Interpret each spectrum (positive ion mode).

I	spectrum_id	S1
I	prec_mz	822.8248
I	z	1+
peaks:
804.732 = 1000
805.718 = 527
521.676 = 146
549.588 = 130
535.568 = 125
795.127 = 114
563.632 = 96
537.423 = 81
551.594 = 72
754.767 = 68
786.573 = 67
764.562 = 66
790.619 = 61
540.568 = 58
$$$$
Ion formula probably C53H108NO4+. This scan alone may not settle the call. It comes off at 1834 s.

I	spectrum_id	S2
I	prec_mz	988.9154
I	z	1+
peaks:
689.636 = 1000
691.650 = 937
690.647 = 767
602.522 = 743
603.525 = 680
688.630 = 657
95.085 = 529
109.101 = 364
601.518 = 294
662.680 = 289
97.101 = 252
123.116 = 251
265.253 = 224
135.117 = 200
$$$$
Ion formula probably C63H120NO6+. What was isolated is the M+2 isotope of that ion. It comes off at 1829 s.

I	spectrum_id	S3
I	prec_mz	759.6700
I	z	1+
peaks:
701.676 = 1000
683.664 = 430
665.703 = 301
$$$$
Formula candidates: C44H92N2O5P+ 0.09. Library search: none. It comes off at 1861 s.

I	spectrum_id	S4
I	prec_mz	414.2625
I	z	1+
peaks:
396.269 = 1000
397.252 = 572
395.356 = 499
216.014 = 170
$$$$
The ion is C25H36NO4+. This scan alone may not settle the call. Much of the strong signal is not assigned to this ion. It comes off at 1882 s.

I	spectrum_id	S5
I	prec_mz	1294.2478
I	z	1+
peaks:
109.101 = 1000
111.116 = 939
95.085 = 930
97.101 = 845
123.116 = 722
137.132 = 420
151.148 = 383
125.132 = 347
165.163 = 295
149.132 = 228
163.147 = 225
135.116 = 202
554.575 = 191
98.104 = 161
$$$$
Low-mass fragments fit 165.163 C12H21+, 163.147 C12H19+, 151.148 C11H19+, 149.132 C11H17+, 137.132 C10H17+, 135.116 C10H15+, 125.132 C9H17+, 123.116 C9H15+, 111.116 C8H15+, 109.101 C8H13+, 97.101 C7H13+, 95.085 C7H11+. No confident formula. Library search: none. It comes off at 1900 s.

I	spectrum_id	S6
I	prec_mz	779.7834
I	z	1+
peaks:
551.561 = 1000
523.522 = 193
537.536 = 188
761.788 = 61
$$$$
Ion formula probably C51H103O4+. This scan alone may not settle the call. Much of the strong signal is not assigned to this ion. It comes off at 1832 s.

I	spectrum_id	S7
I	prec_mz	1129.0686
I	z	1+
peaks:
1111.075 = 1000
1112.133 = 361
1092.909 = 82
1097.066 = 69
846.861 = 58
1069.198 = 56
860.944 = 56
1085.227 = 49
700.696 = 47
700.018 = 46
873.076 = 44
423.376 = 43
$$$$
Ion formula probably C73H140NO6+. What was isolated is the M+2 isotope of that ion. It comes off at 1836 s.

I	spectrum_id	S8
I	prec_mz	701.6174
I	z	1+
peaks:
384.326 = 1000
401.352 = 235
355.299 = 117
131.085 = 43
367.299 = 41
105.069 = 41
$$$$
[M+H]+ of C44H80N2O4; a weak lead is CCCCCCC(O)CCCCCCCCCCC(=O)NCc1cccc(CNC(=O)CCCCCCCCCCC(O)CCCCCC)c1 or something close to it. Likely class: Fatty Acyls. Estimated probability 0.54. It comes off at 1890 s.
Peak assignments: 105.069 = C8H9+; 131.085 = C10H11+; 355.299 = C25H39O+; 367.299 = C26H39O+; 384.326 = C26H42NO+; 401.352 = C26H45N2O+
Candidates for C44H80N2O4 [M+H]+, with the chance of each: CCCCCCC(O)CCCCCCCCCCC(=O)NCc1cccc(CNC(=O)CCCCCCCCCCC(O)CCCCCC)c1: 0.54; none of these: 0.46

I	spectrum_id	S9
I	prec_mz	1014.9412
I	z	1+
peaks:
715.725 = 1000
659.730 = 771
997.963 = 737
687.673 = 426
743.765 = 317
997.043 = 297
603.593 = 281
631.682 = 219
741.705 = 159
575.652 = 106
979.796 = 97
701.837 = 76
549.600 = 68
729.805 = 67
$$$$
The ion is C65H124NO6+. This scan alone may not settle the call. It comes off at 1864 s.

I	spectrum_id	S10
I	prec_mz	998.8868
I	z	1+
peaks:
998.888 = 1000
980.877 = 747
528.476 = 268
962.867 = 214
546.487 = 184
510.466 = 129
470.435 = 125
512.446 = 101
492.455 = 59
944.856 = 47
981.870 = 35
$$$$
Precursor loses H2O to 980.877, 2 H2O to 962.867. No confident formula. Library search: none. It comes off at 1882 s.

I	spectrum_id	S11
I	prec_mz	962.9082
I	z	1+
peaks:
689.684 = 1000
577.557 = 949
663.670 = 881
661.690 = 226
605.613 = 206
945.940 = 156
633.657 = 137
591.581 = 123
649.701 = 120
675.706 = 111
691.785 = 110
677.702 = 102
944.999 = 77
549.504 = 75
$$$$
Ion formula probably C61H120NO6+. It comes off at 1878 s.

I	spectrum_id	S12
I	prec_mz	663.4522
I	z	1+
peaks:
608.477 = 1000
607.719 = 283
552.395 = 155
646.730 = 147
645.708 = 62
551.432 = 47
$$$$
The ion is C42H64O4P+. This scan alone may not settle the call. It comes off at 1875 s.

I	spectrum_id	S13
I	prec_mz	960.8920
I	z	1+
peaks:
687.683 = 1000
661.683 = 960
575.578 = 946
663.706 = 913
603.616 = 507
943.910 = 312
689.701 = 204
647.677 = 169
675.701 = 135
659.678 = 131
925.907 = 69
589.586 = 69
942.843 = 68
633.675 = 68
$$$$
Ion formula probably C61H118NO6+. It comes off at 1833 s.

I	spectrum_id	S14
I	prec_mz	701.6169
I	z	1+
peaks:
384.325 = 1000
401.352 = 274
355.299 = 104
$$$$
[M+H]+ of C44H80N2O4; a weak lead is CCCCCCC(O)CCCCCCCCCCC(=O)NCc1cccc(CNC(=O)CCCCCCCCCCC(O)CCCCCC)c1 or something close to it. Likely class: Fatty Acyls. Estimated probability 0.53. It comes off at 1820 s.
Peak assignments: 355.299 = C25H39O+; 384.325 = C26H42NO+; 401.352 = C26H45N2O+
Candidates for C44H80N2O4 [M+H]+, with the chance of each: CCCCCCC(O)CCCCCCCCCCC(=O)NCc1cccc(CNC(=O)CCCCCCCCCCC(O)CCCCCC)c1: 0.53; none of these: 0.47

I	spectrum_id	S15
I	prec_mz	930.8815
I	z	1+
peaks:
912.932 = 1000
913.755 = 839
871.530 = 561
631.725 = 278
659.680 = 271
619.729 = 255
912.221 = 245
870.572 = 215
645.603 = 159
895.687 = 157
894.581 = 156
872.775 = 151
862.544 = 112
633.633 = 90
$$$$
Ion formula probably C60H116NO5+. This scan alone may not settle the call. It comes off at 1854 s.

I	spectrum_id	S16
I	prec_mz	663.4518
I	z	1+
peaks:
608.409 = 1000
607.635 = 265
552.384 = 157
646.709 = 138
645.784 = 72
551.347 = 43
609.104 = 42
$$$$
The ion is C42H64O4P+. This scan alone may not settle the call. It comes off at 1854 s.

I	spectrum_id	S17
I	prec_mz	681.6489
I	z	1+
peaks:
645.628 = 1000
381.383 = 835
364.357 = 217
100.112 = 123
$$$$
[M+H]+ of C42H84N2O4; a weak lead is CCCCCCC(O)CCCCCCCCCCC(=O)NCCCCCCNC(=O)CCCCCCCCCCC(O)CCCCCC or something close to it. Likely class: Fatty Acyls. Estimated probability 0.58. It comes off at 1917 s.
Peak assignments: 100.112 = C6H14N+; 364.357 = C24H46NO+; 381.383 = C24H49N2O+; 645.628 = C42H81N2O2+ loss of 2 H2O
Candidates for C42H84N2O4 [M+H]+, with the chance of each: CCCCCCC(O)CCCCCCCCCCC(=O)NCCCCCCNC(=O)CCCCCCCCCCC(O)CCCCCC: 0.58; none of these: 0.42

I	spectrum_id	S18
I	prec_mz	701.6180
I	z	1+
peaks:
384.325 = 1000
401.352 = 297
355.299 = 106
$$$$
[M+H]+ of C44H80N2O4; a weak lead is CCCCCCC(O)CCCCCCCCCCC(=O)NCc1cccc(CNC(=O)CCCCCCCCCCC(O)CCCCCC)c1 or something close to it. Likely class: Fatty Acyls. Estimated probability 0.53. It comes off at 1914 s.
Peak assignments: 355.299 = C25H39O+; 384.325 = C26H42NO+; 401.352 = C26H45N2O+
Candidates for C44H80N2O4 [M+H]+, with the chance of each: CCCCCCC(O)CCCCCCCCCCC(=O)NCc1cccc(CNC(=O)CCCCCCCCCCC(O)CCCCCC)c1: 0.53; none of these: 0.47

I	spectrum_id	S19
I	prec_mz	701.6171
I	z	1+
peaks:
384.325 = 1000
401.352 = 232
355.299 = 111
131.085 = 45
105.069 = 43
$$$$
[M+H]+ of C44H80N2O4; a weak lead is CCCCCCC(O)CCCCCCCCCCC(=O)NCc1cccc(CNC(=O)CCCCCCCCCCC(O)CCCCCC)c1 or something close to it. Likely class: Fatty Acyls. Estimated probability 0.54. It comes off at 1869 s.
Peak assignments: 105.069 = C8H9+; 131.085 = C10H11+; 355.299 = C25H39O+; 384.325 = C26H42NO+; 401.352 = C26H45N2O+
Candidates for C44H80N2O4 [M+H]+, with the chance of each: CCCCCCC(O)CCCCCCCCCCC(=O)NCc1cccc(CNC(=O)CCCCCCCCCCC(O)CCCCCC)c1: 0.54; none of these: 0.46

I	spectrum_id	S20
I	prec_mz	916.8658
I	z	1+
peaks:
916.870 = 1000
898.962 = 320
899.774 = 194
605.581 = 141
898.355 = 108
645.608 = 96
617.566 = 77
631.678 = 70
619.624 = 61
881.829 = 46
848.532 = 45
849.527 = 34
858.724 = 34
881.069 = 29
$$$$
Ion formula probably C59H114NO5+. This scan alone may not settle the call. It comes off at 1839 s.

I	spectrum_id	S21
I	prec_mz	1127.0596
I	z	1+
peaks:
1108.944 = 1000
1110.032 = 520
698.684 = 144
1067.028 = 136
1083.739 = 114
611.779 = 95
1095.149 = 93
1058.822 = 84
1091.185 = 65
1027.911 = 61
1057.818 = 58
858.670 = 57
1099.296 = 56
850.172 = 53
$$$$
Ion formula probably C73H140NO6+. This scan alone may not settle the call. It comes off at 1843 s.

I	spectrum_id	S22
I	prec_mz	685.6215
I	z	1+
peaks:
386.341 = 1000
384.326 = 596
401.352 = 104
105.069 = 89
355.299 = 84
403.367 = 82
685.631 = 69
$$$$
Ion formula probably C44H81N2O3+. Estimated probability 0.67. It comes off at 1849 s.
Peak assignments: 105.069 = C8H9+; 355.299 = C25H39O+; 384.326 = C26H42NO+; 386.341 = C26H44NO+; 401.352 = C26H45N2O+; 403.367 = C26H47N2O+
Candidates for C44H80N2O3 [M+H]+, with the chance of each: CCCCCCCCCCCCCCCCCC(=O)NCc1cccc(CNC(=O)CCCCCCCCCCC(O)CCCCCC)c1: 0.15; CCCCCCCCCCCCCCCCCC(=O)NCc1ccc(CNC(=O)CCCCCCCCCCC(O)CCCCCC)cc1 (in silico): 0.04; none of these: 0.81

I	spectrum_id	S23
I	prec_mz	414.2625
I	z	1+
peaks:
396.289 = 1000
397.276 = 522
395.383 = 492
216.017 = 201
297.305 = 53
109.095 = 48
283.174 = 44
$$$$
The ion is C25H36NO4+. This scan alone may not settle the call. Much of the strong signal is not assigned to this ion. It comes off at 1852 s.

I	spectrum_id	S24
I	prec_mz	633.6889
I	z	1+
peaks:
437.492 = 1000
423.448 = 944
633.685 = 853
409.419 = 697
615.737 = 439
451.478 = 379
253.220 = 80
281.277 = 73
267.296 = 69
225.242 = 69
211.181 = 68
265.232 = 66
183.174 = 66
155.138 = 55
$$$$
Ion formula probably C44H89O+. This scan alone may not settle the call. Much of the strong signal is not assigned to this ion. It comes off at 1806 s.

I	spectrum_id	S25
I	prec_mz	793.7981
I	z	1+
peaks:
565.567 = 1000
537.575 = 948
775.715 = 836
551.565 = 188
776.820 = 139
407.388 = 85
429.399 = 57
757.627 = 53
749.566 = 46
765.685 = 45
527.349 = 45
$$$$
Ion formula probably C52H105O4+. This scan alone may not settle the call. It comes off at 1844 s.

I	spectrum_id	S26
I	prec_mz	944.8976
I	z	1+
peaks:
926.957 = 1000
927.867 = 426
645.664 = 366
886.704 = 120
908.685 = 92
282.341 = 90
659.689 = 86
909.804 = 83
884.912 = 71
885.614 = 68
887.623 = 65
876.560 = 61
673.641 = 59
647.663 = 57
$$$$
Ion formula probably C61H118NO5+. It comes off at 1880 s.

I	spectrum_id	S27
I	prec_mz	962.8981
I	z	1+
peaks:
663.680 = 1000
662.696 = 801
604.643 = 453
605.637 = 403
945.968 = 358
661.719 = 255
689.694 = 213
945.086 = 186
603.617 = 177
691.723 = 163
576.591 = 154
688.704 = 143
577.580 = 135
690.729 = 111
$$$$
Ion formula probably C61H118NO6+. What was isolated is the M+2 isotope of that ion. It comes off at 1827 s.

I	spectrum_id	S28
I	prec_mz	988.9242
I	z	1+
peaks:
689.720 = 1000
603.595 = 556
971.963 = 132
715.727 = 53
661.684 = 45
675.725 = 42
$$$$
Ion formula probably C63H122NO6+. This scan alone may not settle the call. It comes off at 1876 s.

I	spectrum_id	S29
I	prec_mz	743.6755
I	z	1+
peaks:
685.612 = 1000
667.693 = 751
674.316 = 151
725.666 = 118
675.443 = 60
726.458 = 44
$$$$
Precursor loses H2O to 725.666. Formula candidates: C44H92N2O4P+ 0.15. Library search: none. It comes off at 1877 s.

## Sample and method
Source given for the study: soil microbial community
Acquired on: LTQ Orbitrap Velos Pro
Treatment: dry soil, no rewetting
Material: arid grassland soil
Time: 0 min after wet-up
Method: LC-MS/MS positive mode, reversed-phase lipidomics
Data set: Influence of drought and wet-up on the soil lipidome (PNNL Soils SFA)
Keywords: soil lipidomics, drought, wet-up
